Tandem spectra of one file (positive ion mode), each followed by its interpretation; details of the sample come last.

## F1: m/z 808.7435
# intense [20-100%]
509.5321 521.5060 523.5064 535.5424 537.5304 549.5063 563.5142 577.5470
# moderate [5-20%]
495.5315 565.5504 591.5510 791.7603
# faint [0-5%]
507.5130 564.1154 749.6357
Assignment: Tentative composition C50H98NO6+. Retention 27.5 min.

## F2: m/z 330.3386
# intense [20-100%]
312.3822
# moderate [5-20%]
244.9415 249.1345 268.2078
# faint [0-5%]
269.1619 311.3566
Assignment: Ion formula C20H44NO2+; adduct and structure open. Much of the strong signal is not assigned to this ion. Retention 27.6 min.

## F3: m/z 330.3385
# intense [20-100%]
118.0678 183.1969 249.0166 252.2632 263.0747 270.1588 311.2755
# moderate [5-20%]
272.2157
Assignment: Tentative composition C20H44NO2+. Much of the strong signal is not assigned to this ion. Retention 27.5 min.

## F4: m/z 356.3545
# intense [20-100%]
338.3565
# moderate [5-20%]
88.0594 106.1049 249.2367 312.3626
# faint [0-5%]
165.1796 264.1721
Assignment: Tentative composition C22H46NO2+. Much of the strong signal is not assigned to this ion. Retention 27.7 min.

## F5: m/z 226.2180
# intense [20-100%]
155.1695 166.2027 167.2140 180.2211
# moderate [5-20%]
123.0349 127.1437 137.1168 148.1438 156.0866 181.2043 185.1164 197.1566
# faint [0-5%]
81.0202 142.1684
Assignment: Tentative composition C14H28NO+. This scan alone may not settle the call. Much of the strong signal is not assigned to this ion. Retention 27.5 min.

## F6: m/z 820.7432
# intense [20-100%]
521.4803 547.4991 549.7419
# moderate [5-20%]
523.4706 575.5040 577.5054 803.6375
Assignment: Ion formula C51H98NO6+; adduct and structure open. This scan alone may not settle the call. Much of the strong signal is not assigned to this ion. Retention 27.4 min.

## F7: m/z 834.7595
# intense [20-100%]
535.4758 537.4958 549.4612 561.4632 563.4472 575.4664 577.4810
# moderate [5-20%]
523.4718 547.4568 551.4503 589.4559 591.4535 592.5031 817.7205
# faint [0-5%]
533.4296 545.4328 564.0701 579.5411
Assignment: Tentative composition C52H100NO6+. Much of the strong signal is not assigned to this ion. Retention 27.7 min.

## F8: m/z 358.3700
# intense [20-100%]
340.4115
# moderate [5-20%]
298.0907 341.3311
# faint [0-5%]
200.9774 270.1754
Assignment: Tentative composition C22H48NO2+. Retention 27.6 min.

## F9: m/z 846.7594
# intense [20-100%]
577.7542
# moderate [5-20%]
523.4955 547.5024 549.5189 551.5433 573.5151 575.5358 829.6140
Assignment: Tentative composition C53H100NO6+. Retention 27.7 min.

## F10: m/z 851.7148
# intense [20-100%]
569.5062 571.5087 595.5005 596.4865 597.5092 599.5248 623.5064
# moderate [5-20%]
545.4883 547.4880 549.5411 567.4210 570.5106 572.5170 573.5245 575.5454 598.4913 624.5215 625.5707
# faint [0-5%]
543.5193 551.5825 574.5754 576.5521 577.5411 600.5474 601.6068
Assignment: Ion formula C53H96NaO6+; adduct and structure open. This scan alone may not settle the call. Retention 27.5 min.

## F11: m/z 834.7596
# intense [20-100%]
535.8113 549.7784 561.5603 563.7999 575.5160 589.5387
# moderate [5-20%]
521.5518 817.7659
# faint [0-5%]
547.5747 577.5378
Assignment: Tentative composition C52H100NO6+. Much of the strong signal is not assigned to this ion. Retention 27.6 min.

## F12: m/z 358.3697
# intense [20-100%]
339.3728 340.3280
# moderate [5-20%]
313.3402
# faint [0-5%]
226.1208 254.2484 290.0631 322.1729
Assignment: Tentative composition C22H48NO2+. This scan alone may not settle the call. Retention 27.4 min.

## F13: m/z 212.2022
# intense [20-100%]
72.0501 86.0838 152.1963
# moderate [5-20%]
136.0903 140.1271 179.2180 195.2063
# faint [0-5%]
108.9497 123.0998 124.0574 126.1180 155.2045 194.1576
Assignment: Tentative composition C13H26NO+. This scan alone may not settle the call. Much of the strong signal is not assigned to this ion. Retention 27.7 min.

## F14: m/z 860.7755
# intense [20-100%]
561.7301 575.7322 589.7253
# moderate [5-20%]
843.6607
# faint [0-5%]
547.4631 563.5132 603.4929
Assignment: Tentative composition C54H102NO6+. This scan alone may not settle the call. Retention 27.6 min.

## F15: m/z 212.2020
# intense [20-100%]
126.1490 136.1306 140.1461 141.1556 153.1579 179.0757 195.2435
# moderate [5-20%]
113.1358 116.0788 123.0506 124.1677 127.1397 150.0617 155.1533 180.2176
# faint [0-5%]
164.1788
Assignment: Tentative composition C13H26NO+. Much of the strong signal is not assigned to this ion. Retention 27.4 min.

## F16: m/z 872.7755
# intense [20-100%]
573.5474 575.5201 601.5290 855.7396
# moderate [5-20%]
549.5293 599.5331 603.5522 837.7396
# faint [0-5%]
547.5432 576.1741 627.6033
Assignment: Ion formula C55H102NO6+; adduct and structure open. Retention 27.4 min.

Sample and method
Sample origin: Homo sapiens
Mass spectrometer: LTQ Orbitrap Velos
Time: 48 h
Material: cells
Treatment: viral protein orf7a plasmid
Strain: HEK293T
Study: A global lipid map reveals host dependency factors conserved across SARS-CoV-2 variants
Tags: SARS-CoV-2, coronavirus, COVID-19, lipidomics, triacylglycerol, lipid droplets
